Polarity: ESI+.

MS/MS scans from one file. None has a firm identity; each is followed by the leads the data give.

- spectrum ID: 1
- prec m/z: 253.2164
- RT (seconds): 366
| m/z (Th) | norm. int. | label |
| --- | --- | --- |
| 69.0706 | 1000 | C5H9+ |
| 83.0860 | 641 | C6H11+ |
| 97.1014 | 589 | C7H13+ |
| 95.0860 | 580 | C7H11+ |
| 81.0703 | 577 | C6H9+ |
| 235.2061 | 546 | C16H27O+ (loss of H2O) |
| 217.1962 | 493 |  |
| 121.1013 | 449 | C9H13+ |
| 253.2163 | 373 | C16H29O2+ precursor |
| 67.0550 | 370 | C5H7+ |
| 135.1171 | 353 | C10H15+ |
| 111.1171 | 328 | C8H15+ |
| 109.1014 | 292 | C8H13+ |
| 55.0550 | 281 | C4H7+ |
| 93.0703 | 263 | C7H9+ |
| 133.1014 | 261 | C10H13+ |
| 147.1170 | 256 |  |
| 107.0857 | 254 | C8H11+ |
| 161.1328 | 249 |  |
| 123.1166 | 208 | C9H15+ |
| 119.0860 | 182 | C9H11+ |
| 105.0700 | 179 | C8H9+ |
| 92.0260 | 175 |  |
ID: Tentatively the lipid FA 16:1;O (C16H30O3, [M+H-H2O]+).

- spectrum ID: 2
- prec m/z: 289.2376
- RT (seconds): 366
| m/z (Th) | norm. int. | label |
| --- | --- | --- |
| 97.1015 | 1000 | C7H13+ |
| 69.0706 | 970 | C5H9+ |
| 83.0861 | 811 | C6H11+ |
| 235.2058 | 758 | C16H27O+ (loss of 3 H2O) |
| 95.0859 | 732 | C7H11+ |
| 253.2164 | 710 | C16H29O2+ (loss of 2 H2O) |
| 217.1953 | 664 | C16H25+ (loss of H8O4) |
| 81.0704 | 634 | C6H9+ |
| 135.1169 | 479 | C10H15+ |
| 121.1012 | 433 | C9H13+ |
| 111.1170 | 414 | C8H15+ |
| 109.1013 | 398 | C8H13+ |
| 79.0218 | 372 |  |
| 67.0550 | 321 | C5H7+ |
| 133.1014 | 319 | C10H13+ |
| 55.0550 | 309 | C4H7+ |
| 147.1172 | 287 | C11H15+ |
| 161.1326 | 280 |  |
| 107.0860 | 239 | C8H11+ |
| 93.0703 | 238 | C7H9+ |
| 271.2270 | 222 | C16H31O3+ (loss of H2O) |
| 119.0858 | 213 | C9H11+ |
| 151.1119 | 180 | C10H15O+ |
| 123.1170 | 179 | C9H15+ |
| 97.0652 | 169 | C6H9O+ |
| 57.0706 | 168 | C4H9+ |
| 105.0701 | 159 | C8H9+ |
| 165.1273 | 139 |  |
ID: Ion C16H33O4+, likely [M+H]+ of C16H32O4; structure open. Class: Fatty Acyls.
Possible structures for C16H32O4 [M+H]+ (probability): 10,16-dihydroxyhexadecanoic acid, O=C(O)CCCCCCCCC(O)CCCCCCO: 0.13; 9,16-dihydroxy-palmitic acid, O=C(O)CCCCCCCC(O)CCCCCCCO: 0.05; 11,16-dihydroxyhexadecanoic acid, O=C(O)CCCCCCCCCC(O)CCCCCO: 0.03; not listed: 0.79

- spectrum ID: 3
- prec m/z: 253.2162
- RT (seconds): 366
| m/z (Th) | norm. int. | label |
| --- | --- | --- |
| 180.9843 | 1000 |  |
| 92.0286 | 970 |  |
| 83.0858 | 969 | C6H11+ |
| 84.9600 | 931 |  |
| 69.0704 | 878 | C5H9+ |
| 95.0858 | 870 | C7H11+ |
| 97.1016 | 753 | C7H13+ |
| 81.0702 | 710 | C6H9+ |
| 217.1948 | 703 | C16H25+ (loss of 2 H2O) |
| 235.2059 | 663 | C16H27O+ (loss of H2O) |
ID: Ion C16H29O2+, likely [M+H]+ of C16H28O2; structure open.
Possible structures for C16H28O2 [M+H]+ (probability): Isoambrettolide, O=C1CCCCCCCC=CCCCCCCO1: 0.26; Ambrettolide, O=C1CCCCCC=CCCCCCCCCO1: 0.10; not listed: 0.64

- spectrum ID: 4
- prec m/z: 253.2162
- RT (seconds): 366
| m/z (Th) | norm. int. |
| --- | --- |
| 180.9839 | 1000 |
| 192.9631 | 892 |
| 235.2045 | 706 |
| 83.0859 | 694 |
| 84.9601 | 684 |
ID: Tentative composition C16H29O2+. Some main peaks are unassigned, so the spectrum may be mixed.

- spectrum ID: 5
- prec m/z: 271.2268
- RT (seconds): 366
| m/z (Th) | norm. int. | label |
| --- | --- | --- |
| 271.2268 | 1000 | C16H31O3+ precursor |
| 253.2164 | 846 | C16H29O2+ (loss of H2O) |
| 235.2058 | 217 | C16H27O+ (loss of 2 H2O) |
| 254.2197 | 145 |  |
| 205.1224 | 44 |  |
| 236.2092 | 41 |  |
| 242.1097 | 30 |  |
ID: Ion C16H31O3+, likely [M+H]+ of C16H30O3; structure open.

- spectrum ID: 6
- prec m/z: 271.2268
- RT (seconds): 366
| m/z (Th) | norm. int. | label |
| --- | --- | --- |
| 69.0705 | 1000 | C5H9+ |
| 83.0859 | 754 | C6H11+ |
| 95.0858 | 713 | C7H11+ |
| 97.1013 | 676 | C7H13+ |
| 235.2055 | 570 | C16H27O+ (loss of 2 H2O) |
| 81.0703 | 566 | C6H9+ |
| 121.1010 | 400 | C9H13+ |
| 217.1958 | 387 | C16H25+ (loss of 3 H2O) |
| 253.2160 | 386 | C16H29O2+ (loss of H2O) |
| 55.0549 | 344 | C4H7+ |
| 111.1168 | 327 | C8H15+ |
| 135.1169 | 323 | C10H15+ |
| 67.0548 | 321 | C5H7+ |
| 93.0702 | 301 | C7H9+ |
| 133.1013 | 277 | C10H13+ |
| 109.1013 | 262 | C8H13+ |
| 107.0855 | 258 | C8H11+ |
| 161.1328 | 223 |  |
| 119.0854 | 220 | C9H11+ |
ID: Composition C16H31O3+; not identified further. Class: Fatty Acyls.

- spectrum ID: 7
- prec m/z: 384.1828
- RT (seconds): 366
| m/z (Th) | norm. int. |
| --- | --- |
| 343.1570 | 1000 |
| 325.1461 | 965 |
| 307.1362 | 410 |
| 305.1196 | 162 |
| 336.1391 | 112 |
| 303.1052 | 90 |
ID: Formula candidates: C19H30NO5S+ (89% of fragment height).

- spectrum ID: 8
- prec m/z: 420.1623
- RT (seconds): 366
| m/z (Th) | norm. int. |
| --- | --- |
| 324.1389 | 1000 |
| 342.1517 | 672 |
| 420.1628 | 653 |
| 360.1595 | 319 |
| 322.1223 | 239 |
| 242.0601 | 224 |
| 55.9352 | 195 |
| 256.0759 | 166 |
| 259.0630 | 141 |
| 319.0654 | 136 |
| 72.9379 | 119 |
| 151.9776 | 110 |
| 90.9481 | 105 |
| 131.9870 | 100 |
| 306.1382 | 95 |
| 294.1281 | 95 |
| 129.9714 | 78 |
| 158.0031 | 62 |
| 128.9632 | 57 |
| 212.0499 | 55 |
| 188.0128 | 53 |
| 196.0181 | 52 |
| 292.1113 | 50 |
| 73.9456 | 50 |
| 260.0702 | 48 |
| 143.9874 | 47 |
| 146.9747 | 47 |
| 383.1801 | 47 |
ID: Probably not a sample metabolite as such: iron adduct ion, FeC16H34N3O4S+.

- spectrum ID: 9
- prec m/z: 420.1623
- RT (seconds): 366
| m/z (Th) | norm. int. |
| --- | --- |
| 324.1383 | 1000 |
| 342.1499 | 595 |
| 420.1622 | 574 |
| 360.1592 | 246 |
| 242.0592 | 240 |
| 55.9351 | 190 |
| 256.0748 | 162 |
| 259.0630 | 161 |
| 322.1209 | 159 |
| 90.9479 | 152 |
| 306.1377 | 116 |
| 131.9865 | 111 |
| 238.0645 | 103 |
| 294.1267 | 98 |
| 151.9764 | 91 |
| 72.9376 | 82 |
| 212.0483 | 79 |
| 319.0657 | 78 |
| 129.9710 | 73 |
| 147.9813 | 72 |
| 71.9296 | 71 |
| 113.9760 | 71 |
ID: Probably not a sample metabolite as such: iron adduct ion, FeC16H34N3O4S+.

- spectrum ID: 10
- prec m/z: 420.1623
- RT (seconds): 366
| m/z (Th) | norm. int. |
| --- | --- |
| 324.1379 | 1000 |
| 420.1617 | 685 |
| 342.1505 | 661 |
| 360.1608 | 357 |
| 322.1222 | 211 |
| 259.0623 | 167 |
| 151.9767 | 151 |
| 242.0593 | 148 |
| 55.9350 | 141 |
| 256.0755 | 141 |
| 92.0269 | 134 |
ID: Probably not a sample metabolite as such: iron adduct ion, FeC16H34N3O4S+.

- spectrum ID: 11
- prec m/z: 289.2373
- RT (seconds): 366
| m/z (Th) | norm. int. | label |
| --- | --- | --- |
| 289.2373 | 1000 | C16H33O4+ precursor |
| 271.2268 | 937 | C16H31O3+ (loss of H2O) |
| 253.2164 | 792 | C16H29O2+ (loss of 2 H2O) |
| 235.2058 | 204 | C16H27O+ (loss of 3 H2O) |
| 272.2303 | 155 |  |
| 254.2197 | 136 |  |
| 205.1224 | 42 |  |
| 236.2092 | 38 |  |
ID: Ion C16H33O4+, likely [M+H]+ of C16H32O4; structure open.

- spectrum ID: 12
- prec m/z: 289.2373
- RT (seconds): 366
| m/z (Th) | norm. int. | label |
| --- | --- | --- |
| 69.0706 | 1000 | C5H9+ |
| 97.1015 | 943 | C7H13+ |
| 83.0860 | 801 | C6H11+ |
| 235.2058 | 768 | C16H27O+ (loss of 3 H2O) |
| 95.0859 | 753 | C7H11+ |
| 217.1953 | 724 | C16H25+ (loss of H8O4) |
| 81.0704 | 688 | C6H9+ |
| 253.2164 | 679 | C16H29O2+ (loss of 2 H2O) |
| 135.1170 | 491 | C10H15+ |
| 121.1014 | 430 | C9H13+ |
| 109.1013 | 402 | C8H13+ |
| 111.1170 | 401 | C8H15+ |
| 67.0549 | 381 | C5H7+ |
| 147.1169 | 310 | C11H15+ |
| 133.1014 | 301 | C10H13+ |
| 55.0551 | 292 | C4H7+ |
| 161.1328 | 279 |  |
| 93.0702 | 253 | C7H9+ |
| 107.0858 | 229 | C8H11+ |
| 123.1169 | 228 | C9H15+ |
| 119.0856 | 220 | C9H11+ |
| 137.1327 | 180 | C10H17+ |
| 57.0707 | 177 | C4H9+ |
| 271.2273 | 172 | C16H31O3+ (loss of H2O) |
| 165.1277 | 164 |  |
| 139.1118 | 152 | C9H15O+ |
| 105.0701 | 150 | C8H9+ |
| 153.1276 | 137 | C10H17O+ |
ID: Ion C16H33O4+, likely [M+H]+ of C16H32O4; structure open. Class: Fatty Acyls.
Possible structures for C16H32O4 [M+H]+ (probability): 10,16-dihydroxyhexadecanoic acid, O=C(O)CCCCCCCCC(O)CCCCCCO: 0.13; 9,16-dihydroxy-palmitic acid, O=C(O)CCCCCCCC(O)CCCCCCCO: 0.05; 11,16-dihydroxyhexadecanoic acid, O=C(O)CCCCCCCCCC(O)CCCCCO: 0.03; not listed: 0.79

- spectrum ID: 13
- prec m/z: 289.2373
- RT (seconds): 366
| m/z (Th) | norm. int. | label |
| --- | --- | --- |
| 69.0706 | 1000 | C5H9+ |
| 97.1015 | 925 | C7H13+ |
| 253.2164 | 822 | C16H29O2+ (loss of 2 H2O) |
| 235.2059 | 820 | C16H27O+ (loss of 3 H2O) |
| 217.1954 | 806 | C16H25+ (loss of H8O4) |
| 83.0861 | 775 | C6H11+ |
| 95.0859 | 712 | C7H11+ |
| 81.0704 | 679 | C6H9+ |
| 135.1170 | 470 | C10H15+ |
| 121.1013 | 461 | C9H13+ |
| 111.1170 | 448 | C8H15+ |
| 109.1014 | 407 | C8H13+ |
| 67.0549 | 345 | C5H7+ |
| 147.1171 | 312 | C11H15+ |
| 133.1013 | 296 | C10H13+ |
| 161.1327 | 280 |  |
| 93.0703 | 266 | C7H9+ |
| 123.1170 | 219 | C9H15+ |
| 107.0857 | 218 | C8H11+ |
| 119.0856 | 216 | C9H11+ |
| 271.2268 | 193 | C16H31O3+ (loss of H2O) |
| 137.1328 | 181 | C10H17+ |
| 153.1275 | 175 | C10H17O+ |
| 165.1275 | 174 |  |
| 55.0550 | 170 | C4H7+ |
| 139.1120 | 160 | C9H15O+ |
| 57.0707 | 152 | C4H9+ |
| 97.0651 | 144 | C6H9O+ |
ID: Ion C16H33O4+, likely [M+H]+ of C16H32O4; structure open. Class: Fatty Acyls.
Possible structures for C16H32O4 [M+H]+ (probability): 10,16-dihydroxyhexadecanoic acid, O=C(O)CCCCCCCCC(O)CCCCCCO: 0.13; 9,16-dihydroxy-palmitic acid, O=C(O)CCCCCCCC(O)CCCCCCCO: 0.05; 11,16-dihydroxyhexadecanoic acid, O=C(O)CCCCCCCCCC(O)CCCCCO: 0.03; not listed: 0.79

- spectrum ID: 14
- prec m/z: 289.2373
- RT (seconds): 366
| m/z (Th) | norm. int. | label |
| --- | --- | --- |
| 69.0706 | 1000 | C5H9+ |
| 83.0861 | 789 | C6H11+ |
| 97.1015 | 784 | C7H13+ |
| 253.2163 | 676 | C16H29O2+ (loss of 2 H2O) |
| 235.2059 | 668 | C16H27O+ (loss of 3 H2O) |
| 217.1953 | 652 | C16H25+ (loss of H8O4) |
| 95.0858 | 636 | C7H11+ |
| 81.0704 | 629 | C6H9+ |
| 135.1168 | 398 | C10H15+ |
| 121.1012 | 358 | C9H13+ |
| 109.1013 | 354 | C8H13+ |
| 67.0549 | 333 | C5H7+ |
| 111.1169 | 332 | C8H15+ |
| 55.0550 | 328 | C4H7+ |
| 161.1325 | 290 |  |
| 147.1172 | 277 | C11H15+ |
| 93.0702 | 218 | C7H9+ |
| 133.1013 | 217 | C10H13+ |
| 119.0856 | 211 | C9H11+ |
| 123.1167 | 187 | C9H15+ |
| 107.0856 | 183 | C8H11+ |
| 137.1329 | 160 | C10H17+ |
| 139.1120 | 153 | C9H15O+ |
| 57.0708 | 148 | C4H9+ |
| 179.1439 | 146 |  |
| 165.1278 | 145 |  |
| 271.2258 | 140 |  |
| 151.1119 | 139 | C10H15O+ |
ID: Ion C16H33O4+, likely [M+H]+ of C16H32O4; structure open. Class: Fatty Acyls.
Possible structures for C16H32O4 [M+H]+ (probability): 10,16-dihydroxyhexadecanoic acid, O=C(O)CCCCCCCCC(O)CCCCCCO: 0.13; 9,16-dihydroxy-palmitic acid, O=C(O)CCCCCCCC(O)CCCCCCCO: 0.05; 11,16-dihydroxyhexadecanoic acid, O=C(O)CCCCCCCCCC(O)CCCCCO: 0.03; not listed: 0.79

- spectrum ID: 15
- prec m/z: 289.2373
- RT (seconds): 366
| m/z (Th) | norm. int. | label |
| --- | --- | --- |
| 69.0704 | 1000 | C5H9+ |
| 253.2158 | 881 | C16H29O2+ (loss of 2 H2O) |
| 97.1013 | 857 | C7H13+ |
| 235.2053 | 843 | C16H27O+ (loss of 3 H2O) |
| 217.1947 | 742 | C16H25+ (loss of H8O4) |
| 83.0859 | 737 | C6H11+ |
| 81.0703 | 683 | C6H9+ |
| 95.0857 | 606 | C7H11+ |
| 111.1167 | 420 | C8H15+ |
| 121.1011 | 417 | C9H13+ |
| 135.1166 | 371 | C10H15+ |
| 109.1011 | 345 | C8H13+ |
| 67.0548 | 309 | C5H7+ |
| 147.1168 | 255 | C11H15+ |
| 55.0549 | 254 | C4H7+ |
| 161.1321 | 253 |  |
| 133.1010 | 252 | C10H13+ |
| 93.0700 | 251 | C7H9+ |
| 107.0855 | 230 | C8H11+ |
| 119.0854 | 204 | C9H11+ |
| 153.1274 | 181 | C10H17O+ |
| 123.1163 | 181 | C9H15+ |
| 139.1116 | 176 | C9H15O+ |
| 57.0705 | 164 | C4H9+ |
| 151.1481 | 135 | C11H19+ |
| 271.2267 | 133 | C16H31O3+ (loss of H2O) |
| 149.1326 | 131 | C11H17+ |
| 137.1325 | 129 | C10H17+ |
ID: Ion C16H33O4+, likely [M+H]+ of C16H32O4; structure open. Class: Fatty Acyls.
Possible structures for C16H32O4 [M+H]+ (probability): 10,16-dihydroxyhexadecanoic acid, O=C(O)CCCCCCCCC(O)CCCCCCO: 0.13; 9,16-dihydroxy-palmitic acid, O=C(O)CCCCCCCC(O)CCCCCCCO: 0.05; 11,16-dihydroxyhexadecanoic acid, O=C(O)CCCCCCCCCC(O)CCCCCO: 0.03; not listed: 0.79

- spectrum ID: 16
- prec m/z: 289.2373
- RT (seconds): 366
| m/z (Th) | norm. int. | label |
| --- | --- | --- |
| 69.0705 | 1000 | C5H9+ |
| 97.1015 | 809 | C7H13+ |
| 95.0859 | 802 | C7H11+ |
| 235.2056 | 798 | C16H27O+ (loss of 3 H2O) |
| 83.0860 | 794 | C6H11+ |
| 217.1954 | 714 | C16H25+ (loss of H8O4) |
| 135.1167 | 677 | C10H15+ |
| 253.2160 | 632 | C16H29O2+ (loss of 2 H2O) |
| 81.0704 | 597 | C6H9+ |
| 109.1013 | 414 | C8H13+ |
| 121.1010 | 380 | C9H13+ |
| 111.1169 | 376 | C8H15+ |
| 133.1013 | 365 | C10H13+ |
| 55.0550 | 337 | C4H7+ |
| 147.1171 | 286 | C11H15+ |
| 67.0548 | 274 | C5H7+ |
| 123.1167 | 260 | C9H15+ |
| 92.0279 | 259 |  |
ID: Ion C16H33O4+, likely [M+H]+ of C16H32O4; structure open. Class: Fatty Acyls.
Possible structures for C16H32O4 [M+H]+ (probability): 10,16-dihydroxyhexadecanoic acid, O=C(O)CCCCCCCCC(O)CCCCCCO: 0.13; 9,16-dihydroxy-palmitic acid, O=C(O)CCCCCCCC(O)CCCCCCCO: 0.05; 11,16-dihydroxyhexadecanoic acid, O=C(O)CCCCCCCCCC(O)CCCCCO: 0.03; not listed: 0.79

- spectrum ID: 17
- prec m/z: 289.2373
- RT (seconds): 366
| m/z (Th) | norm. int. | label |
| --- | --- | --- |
| 69.0704 | 1000 | C5H9+ |
| 235.2051 | 789 | C16H27O+ (loss of 3 H2O) |
| 217.1939 | 775 |  |
| 97.1012 | 702 | C7H13+ |
| 121.1008 | 650 | C9H13+ |
| 83.0857 | 640 | C6H11+ |
| 253.2147 | 639 |  |
ID: [M+H]+ of C16H32O4; a weak lead is 10,16-dihydroxyhexadecanoic acid, O=C(O)CCCCCCCCC(O)CCCCCCO or something close to it.
Possible structures for C16H32O4 [M+H]+ (probability): 10,16-dihydroxyhexadecanoic acid, O=C(O)CCCCCCCCC(O)CCCCCCO: 0.27; 9,16-dihydroxy-palmitic acid, O=C(O)CCCCCCCC(O)CCCCCCCO: 0.11; 8,16-dihydroxyhexadecanoic acid, O=C(O)CCCCCCC(O)CCCCCCCCO: 0.11; 7,16-dihydroxyhexadecanoic acid, O=C(O)CCCCCC(O)CCCCCCCCCO: 0.11; 3,16-dihydroxyhexadecanoate, O=C(O)CC(O)CCCCCCCCCCCCCO: 0.05; not listed: 0.35

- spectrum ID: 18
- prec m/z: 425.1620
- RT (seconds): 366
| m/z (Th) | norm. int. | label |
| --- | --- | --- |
| 83.0494 | 1000 | C5H7O+ |
| 227.1052 | 329 |  |
| 55.0549 | 326 | C4H7+ |
| 199.1104 | 310 |  |
| 325.1096 | 245 | C16H21O5S+ |
| 245.1162 | 202 |  |
| 173.0959 | 186 | C12H13O+ |
ID: Tentative composition C21H29O7S+.

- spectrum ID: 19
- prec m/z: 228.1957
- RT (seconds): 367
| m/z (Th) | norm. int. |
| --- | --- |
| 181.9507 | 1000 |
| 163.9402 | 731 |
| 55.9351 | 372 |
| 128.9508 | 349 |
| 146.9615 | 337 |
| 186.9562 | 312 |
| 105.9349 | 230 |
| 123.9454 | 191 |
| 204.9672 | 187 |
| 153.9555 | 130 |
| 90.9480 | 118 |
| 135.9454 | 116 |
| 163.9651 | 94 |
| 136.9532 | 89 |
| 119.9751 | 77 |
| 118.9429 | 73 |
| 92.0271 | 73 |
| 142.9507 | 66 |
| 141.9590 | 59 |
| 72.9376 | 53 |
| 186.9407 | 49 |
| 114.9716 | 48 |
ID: Reads as inorganic or metal-containing ion.
